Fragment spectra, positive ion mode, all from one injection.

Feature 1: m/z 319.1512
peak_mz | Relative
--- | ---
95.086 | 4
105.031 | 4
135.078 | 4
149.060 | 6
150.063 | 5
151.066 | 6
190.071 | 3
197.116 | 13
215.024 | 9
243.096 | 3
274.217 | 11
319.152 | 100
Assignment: Ion C16H24NaO5+, likely [M+Na]+ of C16H24O5; structure open. tR 5.1 min.

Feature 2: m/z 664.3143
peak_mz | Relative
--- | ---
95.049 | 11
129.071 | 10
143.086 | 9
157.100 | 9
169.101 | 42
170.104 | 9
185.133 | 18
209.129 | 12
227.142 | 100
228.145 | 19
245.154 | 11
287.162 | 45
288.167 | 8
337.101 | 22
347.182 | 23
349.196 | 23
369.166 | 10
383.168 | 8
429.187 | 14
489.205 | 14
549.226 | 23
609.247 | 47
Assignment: Ion formula probably C30H50NO15+. Another ion of the same compound would help confirm this. tR 5.3 min.
Fragment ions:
- 549.226: C24H37O14+ (loss of C6H13NO)
- 489.205: C22H33O12+ (loss of C8H17NO3)
- 349.196: C27H25+
- 347.182: C27H23+
- 245.154: C16H21O2+
- 227.142: C16H19O+
- 185.133: C14H17+
- 169.101: C13H13+
- 143.086: C11H11+
- 129.071: C10H9+
- 95.049: C6H7O+

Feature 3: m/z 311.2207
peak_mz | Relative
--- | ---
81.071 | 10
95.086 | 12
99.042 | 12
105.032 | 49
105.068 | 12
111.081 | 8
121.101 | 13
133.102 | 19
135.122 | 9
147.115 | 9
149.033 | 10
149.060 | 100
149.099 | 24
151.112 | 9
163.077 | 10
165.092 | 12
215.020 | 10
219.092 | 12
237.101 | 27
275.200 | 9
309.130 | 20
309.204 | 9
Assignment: The ion is C18H31O4+. A better scan would help confirm this. tR 5.2 min.
Fragment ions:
- 275.200: C18H27O2+ (loss of 2 H2O)
- 165.092: C10H13O2+ (loss of C8H18O2)
- 163.077: C10H11O2+ (loss of C8H20O2)
- 151.112: C10H15O+ (loss of C8H16O3)
- 149.060: C9H9O2+ (loss of C9H22O2)
- 133.102: C10H13+ (loss of C8H18O4)
- 121.101: C9H13+ (loss of C9H18O4)
- 111.081: C7H11O+
- 95.086: C7H11+
- 81.071: C6H9+

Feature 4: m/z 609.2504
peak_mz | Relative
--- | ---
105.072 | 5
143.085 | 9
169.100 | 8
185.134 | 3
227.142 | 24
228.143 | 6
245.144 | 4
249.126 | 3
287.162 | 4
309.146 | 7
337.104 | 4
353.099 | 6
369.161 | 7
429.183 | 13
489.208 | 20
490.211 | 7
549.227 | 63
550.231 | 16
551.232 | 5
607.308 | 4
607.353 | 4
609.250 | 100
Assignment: Ion formula probably C28H42NaO13+. A better scan would help confirm this. tR 5.2 min.

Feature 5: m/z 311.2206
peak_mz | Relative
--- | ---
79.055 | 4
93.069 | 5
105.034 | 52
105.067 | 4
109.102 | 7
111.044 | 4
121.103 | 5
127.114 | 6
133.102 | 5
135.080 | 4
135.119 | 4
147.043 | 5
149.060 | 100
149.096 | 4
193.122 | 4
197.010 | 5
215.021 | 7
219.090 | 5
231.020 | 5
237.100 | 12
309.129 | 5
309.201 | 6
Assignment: The ion is C18H31O4+. A better scan would help confirm this. tR 5.2 min.
Fragment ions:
- 193.122: C12H17O2+ (loss of C6H14O2)
- 149.096: C10H13O+ (loss of C8H18O3)
- 149.060: C9H9O2+ (loss of C9H22O2)
- 135.119: C10H15+ (loss of C8H16O4)
- 135.080: C9H11O+ (loss of C9H20O3)
- 133.102: C10H13+ (loss of C8H18O4)
- 127.114: C8H15O+ (loss of C10H16O3)
- 121.103: C9H13+ (loss of C9H18O4)
- 111.044: C6H7O2+
- 109.102: C8H13+
- 105.034: C7H5O+
- 93.069: C7H9+
- 79.055: C6H7+

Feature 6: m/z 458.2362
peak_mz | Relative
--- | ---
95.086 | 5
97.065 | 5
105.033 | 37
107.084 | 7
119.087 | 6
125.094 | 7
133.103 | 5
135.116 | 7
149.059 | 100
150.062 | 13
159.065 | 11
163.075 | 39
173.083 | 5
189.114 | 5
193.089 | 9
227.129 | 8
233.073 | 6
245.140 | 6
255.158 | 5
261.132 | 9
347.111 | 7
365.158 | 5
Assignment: Ion formula probably C22H36NO9+. A better scan would help confirm this. tR 5.4 min.
Fragment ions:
- 255.158: C14H23O4+
- 245.140: C12H21O5+
- 227.129: C12H19O4+
- 193.089: C11H13O3+
- 189.114: C9H17O4+
- 173.083: C8H13O4+
- 163.075: C10H11O2+
- 159.065: C7H11O4+
- 149.059: C9H9O2+
- 135.116: C10H15+
- 133.103: C10H13+
- 119.087: C9H11+
- 105.033: C7H5O+
- 97.065: C6H9O+
- 95.086: C7H11+

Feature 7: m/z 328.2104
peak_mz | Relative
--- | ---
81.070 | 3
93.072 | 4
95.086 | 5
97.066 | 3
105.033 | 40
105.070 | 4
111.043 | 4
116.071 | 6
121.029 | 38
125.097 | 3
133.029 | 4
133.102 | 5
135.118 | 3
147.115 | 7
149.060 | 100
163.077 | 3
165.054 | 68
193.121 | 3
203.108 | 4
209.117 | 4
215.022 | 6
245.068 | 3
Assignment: Ion C17H30NO5+, likely [M+NH4]+ of C17H26O5; structure open. tR 5.2 min.
Fragment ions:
- 165.054: C9H9O3+ (loss of C8H21NO2)
- 149.060: C9H9O2+ (loss of C8H21NO3)
- 133.102: C10H13+ (loss of C7H17NO5)
- 121.029: C7H5O2+
- 105.070: C8H9+
- 105.033: C7H5O+
- 95.086: C7H11+

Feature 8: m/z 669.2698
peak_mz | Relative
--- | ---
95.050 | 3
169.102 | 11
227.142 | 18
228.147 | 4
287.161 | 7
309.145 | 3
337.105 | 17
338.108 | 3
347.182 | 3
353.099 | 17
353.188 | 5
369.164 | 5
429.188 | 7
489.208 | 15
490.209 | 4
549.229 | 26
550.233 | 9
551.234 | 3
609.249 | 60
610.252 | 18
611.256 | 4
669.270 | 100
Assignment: Ion formula probably C30H46NaO15+. A better scan would help confirm this. tR 5.3 min.
Fragment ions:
- 669.270: C30H46NaO15+ precursor
- 549.229: C26H38NaO11+ (loss of C4H8O4)
- 489.208: C24H34NaO9+ (loss of C6H12O6)
- 429.188: C22H30NaO7+
- 309.145: C18H22NaO3+
- 287.161: C16H24NaO3+
- 169.102: C13H13+
- 95.050: C6H7O+

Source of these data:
Species: Homo sapiens
Acquired on: maXis
Preparation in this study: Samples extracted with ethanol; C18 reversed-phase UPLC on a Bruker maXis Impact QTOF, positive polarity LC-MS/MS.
Method: C18 RP-UPLC maXis Impact positive mode
Clinical group: healthy late preterm infant
Material: oral cavity swab
Keywords: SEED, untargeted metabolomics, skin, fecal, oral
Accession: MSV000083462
